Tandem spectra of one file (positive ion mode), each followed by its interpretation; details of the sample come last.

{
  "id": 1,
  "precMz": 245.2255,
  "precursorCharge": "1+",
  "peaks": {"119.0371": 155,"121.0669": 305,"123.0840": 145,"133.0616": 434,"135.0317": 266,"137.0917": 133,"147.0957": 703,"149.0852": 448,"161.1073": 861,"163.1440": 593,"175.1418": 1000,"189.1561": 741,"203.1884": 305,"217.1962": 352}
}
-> Losses from the precursor: C2H4 to 217.1962. It comes off at 1265 s.

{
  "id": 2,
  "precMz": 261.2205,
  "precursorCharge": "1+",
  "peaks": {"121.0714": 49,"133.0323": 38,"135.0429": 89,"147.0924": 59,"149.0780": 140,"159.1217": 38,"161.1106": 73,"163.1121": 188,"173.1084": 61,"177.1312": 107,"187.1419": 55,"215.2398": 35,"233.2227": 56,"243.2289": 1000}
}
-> Composition C18H29O+; not identified further. A better scan would help confirm this. Some main peaks are unassigned, so the spectrum may be mixed. It comes off at 1204 s.

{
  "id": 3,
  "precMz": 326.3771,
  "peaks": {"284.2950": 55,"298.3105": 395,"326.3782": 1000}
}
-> Ion formula probably C22H48N+. A better scan would help confirm this. It comes off at 1217 s.

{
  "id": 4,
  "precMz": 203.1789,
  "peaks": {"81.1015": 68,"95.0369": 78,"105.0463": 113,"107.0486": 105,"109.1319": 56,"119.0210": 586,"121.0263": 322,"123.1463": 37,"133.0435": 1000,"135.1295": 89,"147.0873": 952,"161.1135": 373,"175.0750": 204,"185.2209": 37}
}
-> Composition C15H23+; not identified further. A better scan would help confirm this. Some main peaks are unassigned, so the spectrum may be mixed. It comes off at 1276 s.

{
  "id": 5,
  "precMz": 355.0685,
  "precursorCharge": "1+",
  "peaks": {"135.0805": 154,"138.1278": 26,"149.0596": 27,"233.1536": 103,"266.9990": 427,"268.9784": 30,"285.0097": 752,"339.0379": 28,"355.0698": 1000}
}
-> Likely siloxane background ion. It comes off at 1214 s.

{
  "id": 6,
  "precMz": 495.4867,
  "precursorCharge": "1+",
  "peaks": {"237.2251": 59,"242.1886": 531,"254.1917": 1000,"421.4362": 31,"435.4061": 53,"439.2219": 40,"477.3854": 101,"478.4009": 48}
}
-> Ion formula probably C31H63N2O2+. A better scan would help confirm this. It comes off at 1258 s.

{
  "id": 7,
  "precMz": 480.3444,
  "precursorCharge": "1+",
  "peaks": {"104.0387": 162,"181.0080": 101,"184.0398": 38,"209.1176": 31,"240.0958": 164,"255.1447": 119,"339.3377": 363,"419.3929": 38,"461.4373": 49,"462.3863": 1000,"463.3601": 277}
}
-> Composition C24H51NO6P+; not identified further. A better scan would help confirm this. It comes off at 1240 s.

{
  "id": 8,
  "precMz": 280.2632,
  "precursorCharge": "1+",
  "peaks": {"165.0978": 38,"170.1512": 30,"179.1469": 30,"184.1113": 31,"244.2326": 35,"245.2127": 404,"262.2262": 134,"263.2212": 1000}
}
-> Composition C18H34NO+; not identified further. A better scan would help confirm this. Some main peaks are unassigned, so the spectrum may be mixed. It comes off at 1194 s.

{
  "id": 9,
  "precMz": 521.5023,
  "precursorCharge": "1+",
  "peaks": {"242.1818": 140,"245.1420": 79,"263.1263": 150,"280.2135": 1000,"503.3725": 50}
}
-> Candidate ion formulas, none certain: C33H65N2O2+ (score 0.14, explains 47%). It comes off at 1261 s.

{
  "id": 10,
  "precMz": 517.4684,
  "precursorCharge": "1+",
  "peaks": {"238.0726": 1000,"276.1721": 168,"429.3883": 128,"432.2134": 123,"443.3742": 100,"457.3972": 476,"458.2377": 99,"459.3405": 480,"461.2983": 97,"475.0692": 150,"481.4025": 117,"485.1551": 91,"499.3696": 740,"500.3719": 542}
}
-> Ion formula probably C31H62N2NaO2+. Another ion of the same compound would help confirm this. It comes off at 1196 s.

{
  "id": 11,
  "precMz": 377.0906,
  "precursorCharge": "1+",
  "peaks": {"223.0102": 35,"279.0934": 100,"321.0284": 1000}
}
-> Candidate ion formulas, none certain: C16H17N4O5S+ (score 0.16, explains 67%). Losses from the precursor: C4H8 to 321.0284. It comes off at 1227 s.

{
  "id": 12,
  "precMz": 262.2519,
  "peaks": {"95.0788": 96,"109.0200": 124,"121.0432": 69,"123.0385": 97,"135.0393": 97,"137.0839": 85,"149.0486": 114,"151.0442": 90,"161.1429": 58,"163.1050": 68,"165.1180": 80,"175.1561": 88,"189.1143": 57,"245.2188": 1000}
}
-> Composition C18H32N+; not identified further. A better scan would help confirm this. Some main peaks are unassigned, so the spectrum may be mixed. It comes off at 1267 s.

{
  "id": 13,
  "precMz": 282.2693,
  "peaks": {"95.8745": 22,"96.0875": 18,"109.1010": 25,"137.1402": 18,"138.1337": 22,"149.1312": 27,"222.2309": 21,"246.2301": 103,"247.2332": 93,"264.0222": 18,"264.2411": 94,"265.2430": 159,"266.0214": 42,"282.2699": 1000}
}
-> Losses from the precursor: NH3 to 265.2430, H2O + NH3 to 247.2332. It comes off at 1261 s.

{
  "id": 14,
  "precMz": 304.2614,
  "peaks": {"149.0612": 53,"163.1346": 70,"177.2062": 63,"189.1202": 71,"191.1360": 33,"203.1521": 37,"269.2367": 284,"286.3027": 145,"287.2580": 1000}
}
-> Composition C20H34NO+; not identified further. A better scan would help confirm this. It comes off at 1211 s.

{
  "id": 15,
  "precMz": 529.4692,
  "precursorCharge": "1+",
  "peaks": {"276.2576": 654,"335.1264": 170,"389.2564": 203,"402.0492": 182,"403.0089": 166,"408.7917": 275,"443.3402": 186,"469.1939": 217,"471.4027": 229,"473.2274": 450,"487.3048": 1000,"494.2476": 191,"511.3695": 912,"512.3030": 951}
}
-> Ion formula probably C32H62N2NaO2+. Another ion of the same compound would help confirm this. Some main peaks are unassigned, so the spectrum may be mixed. It comes off at 1227 s.

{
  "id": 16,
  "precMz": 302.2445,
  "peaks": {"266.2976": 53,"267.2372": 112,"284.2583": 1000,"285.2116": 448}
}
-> Composition C18H33NNaO+; not identified further. Another ion of the same compound would help confirm this. Some main peaks are unassigned, so the spectrum may be mixed. It comes off at 1193 s.

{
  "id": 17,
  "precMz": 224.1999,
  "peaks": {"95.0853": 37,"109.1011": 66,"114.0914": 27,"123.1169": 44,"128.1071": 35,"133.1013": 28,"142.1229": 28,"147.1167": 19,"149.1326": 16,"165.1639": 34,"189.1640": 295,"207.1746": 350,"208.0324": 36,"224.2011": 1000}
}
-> A weak lead: FA 14:2 amide, C14H25NO, [M+H]+. It comes off at 1269 s.
Peak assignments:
m/z 95.0853 C7H11+
m/z 109.1011 C8H13+
m/z 114.0914 C6H12NO+
m/z 123.1169 C9H15+
m/z 128.1071 C7H14NO+ (loss of C7H12)
m/z 142.1229 C8H16NO+ (loss of C6H10)
m/z 147.1167 C11H15+ (loss of C3H11NO)
m/z 149.1326 C11H17+ (loss of C3H9NO)
m/z 165.1639 C12H21+ (loss of C2H5NO)
m/z 189.1640 C14H21+ (loss of H2O + NH3)
m/z 207.1746 C14H23O+ (loss of NH3)
m/z 224.2011 precursor

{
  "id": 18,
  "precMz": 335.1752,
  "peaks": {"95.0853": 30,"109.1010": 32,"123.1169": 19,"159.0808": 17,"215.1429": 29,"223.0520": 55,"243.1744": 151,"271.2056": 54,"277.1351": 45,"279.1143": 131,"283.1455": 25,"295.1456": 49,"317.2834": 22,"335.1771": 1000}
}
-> Losses from the precursor: C4H8 to 279.1143. Fragments with one fitting formula: 123.1169 C9H15+, 109.1010 C8H13+, 95.0853 C7H11+. It comes off at 1252 s.

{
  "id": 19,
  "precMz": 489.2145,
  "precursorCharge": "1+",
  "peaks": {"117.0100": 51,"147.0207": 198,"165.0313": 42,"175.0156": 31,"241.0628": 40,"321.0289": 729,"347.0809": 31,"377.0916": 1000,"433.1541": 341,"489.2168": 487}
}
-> Candidate ion formulas, none certain: C23H39O7P2+ (score 0.33, explains 96%); C28H35NaO4P+ (score 0.10, explains 96%). Losses from the precursor: C4H8 to 433.1541. It comes off at 1229 s.

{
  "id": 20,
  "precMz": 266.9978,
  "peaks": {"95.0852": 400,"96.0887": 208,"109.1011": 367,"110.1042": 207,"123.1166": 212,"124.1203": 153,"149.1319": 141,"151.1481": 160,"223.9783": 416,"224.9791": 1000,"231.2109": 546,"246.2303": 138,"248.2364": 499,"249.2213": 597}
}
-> Unassigned. It comes off at 1274 s.

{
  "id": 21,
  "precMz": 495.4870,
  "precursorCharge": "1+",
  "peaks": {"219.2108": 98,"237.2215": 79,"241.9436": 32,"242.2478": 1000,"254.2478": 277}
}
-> Ion formula probably C31H63N2O2+. It comes off at 1191 s.
Peak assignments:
m/z 219.2108 C16H27+
m/z 237.2215 C16H29O+
m/z 242.2478 C15H32NO+
m/z 254.2478 C16H32NO+
Structure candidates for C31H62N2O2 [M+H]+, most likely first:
N-[(pentadecanoylamino)methyl]pentadecanamide, CCCCCCCCCCCCCCC(=O)NCNC(=O)CCCCCCCCCCCCCC: 0.24
something else: 0.76

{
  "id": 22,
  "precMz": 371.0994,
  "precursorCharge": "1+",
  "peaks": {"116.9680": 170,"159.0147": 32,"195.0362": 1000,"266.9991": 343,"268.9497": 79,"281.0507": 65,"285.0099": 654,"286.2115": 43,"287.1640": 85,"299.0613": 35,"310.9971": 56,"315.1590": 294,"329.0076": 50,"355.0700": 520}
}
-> Likely siloxane background ion. It comes off at 1216 s.

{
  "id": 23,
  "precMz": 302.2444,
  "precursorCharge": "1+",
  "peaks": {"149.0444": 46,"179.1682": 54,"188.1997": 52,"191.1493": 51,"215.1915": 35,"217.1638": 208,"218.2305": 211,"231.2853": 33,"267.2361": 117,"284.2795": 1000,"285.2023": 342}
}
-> Composition C18H33NNaO+; not identified further. Another ion of the same compound would help confirm this. Some main peaks are unassigned, so the spectrum may be mixed. It comes off at 1256 s.

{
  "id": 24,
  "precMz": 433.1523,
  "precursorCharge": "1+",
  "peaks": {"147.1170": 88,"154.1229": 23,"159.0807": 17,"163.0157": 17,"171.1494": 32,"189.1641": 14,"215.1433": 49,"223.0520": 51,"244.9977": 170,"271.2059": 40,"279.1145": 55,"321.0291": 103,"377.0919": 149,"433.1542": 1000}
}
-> Losses from the precursor: C4H8 to 377.0919. Fragments with one fitting formula: 171.1494 C9H19N2O+, 154.1229 C9H16NO+, 147.1170 C11H15+. It comes off at 1221 s.

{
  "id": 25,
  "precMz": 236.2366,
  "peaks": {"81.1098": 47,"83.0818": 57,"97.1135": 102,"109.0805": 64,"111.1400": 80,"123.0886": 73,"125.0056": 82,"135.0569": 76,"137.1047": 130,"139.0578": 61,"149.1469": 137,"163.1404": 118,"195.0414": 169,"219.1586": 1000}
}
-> Ion formula probably C16H30N+. A better scan would help confirm this. Some main peaks are unassigned, so the spectrum may be mixed. It comes off at 1197 s.

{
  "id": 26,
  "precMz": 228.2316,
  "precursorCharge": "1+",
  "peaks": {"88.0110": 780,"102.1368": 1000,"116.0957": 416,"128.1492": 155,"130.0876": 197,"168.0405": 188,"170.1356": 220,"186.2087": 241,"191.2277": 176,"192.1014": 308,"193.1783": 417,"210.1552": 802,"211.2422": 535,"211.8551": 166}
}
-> Unassigned. It comes off at 1257 s.

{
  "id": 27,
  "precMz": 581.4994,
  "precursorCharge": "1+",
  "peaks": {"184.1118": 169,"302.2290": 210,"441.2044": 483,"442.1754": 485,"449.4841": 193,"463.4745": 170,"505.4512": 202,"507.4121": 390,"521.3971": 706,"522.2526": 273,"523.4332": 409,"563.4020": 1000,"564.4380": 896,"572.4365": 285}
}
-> Ion formula probably C36H66N2NaO2+. Another ion of the same compound would help confirm this. Some main peaks are unassigned, so the spectrum may be mixed. It comes off at 1266 s.

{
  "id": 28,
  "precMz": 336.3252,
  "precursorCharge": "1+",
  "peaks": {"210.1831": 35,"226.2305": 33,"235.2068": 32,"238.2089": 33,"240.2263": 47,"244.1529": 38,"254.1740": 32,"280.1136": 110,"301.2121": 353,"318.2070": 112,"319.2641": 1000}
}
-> Composition C22H42NO+; not identified further. A better scan would help confirm this. Some main peaks are unassigned, so the spectrum may be mixed. It comes off at 1252 s.

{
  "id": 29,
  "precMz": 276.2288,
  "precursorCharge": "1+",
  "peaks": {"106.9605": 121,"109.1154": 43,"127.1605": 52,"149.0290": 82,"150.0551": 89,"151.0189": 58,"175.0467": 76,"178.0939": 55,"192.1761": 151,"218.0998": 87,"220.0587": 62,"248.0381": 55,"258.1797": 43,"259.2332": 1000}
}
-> Composition C16H31NNaO+; not identified further. Another ion of the same compound would help confirm this. Some main peaks are unassigned, so the spectrum may be mixed. It comes off at 1221 s.

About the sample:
Organism or sample type: Homo sapiens
Acquired on: LTQ Orbitrap Velos
Preparation in this study: MPLEx chloroform/methanol extraction; lipid (organic) phase dried and analysed by LC-MS/MS in positive mode on an LTQ Orbitrap Velos.
Treatment: MERS-CoV delta35 mutant infection
Method: lipidomics, positive mode
Material: Calu-3 2B4 cells
Time: 18 hours
Study: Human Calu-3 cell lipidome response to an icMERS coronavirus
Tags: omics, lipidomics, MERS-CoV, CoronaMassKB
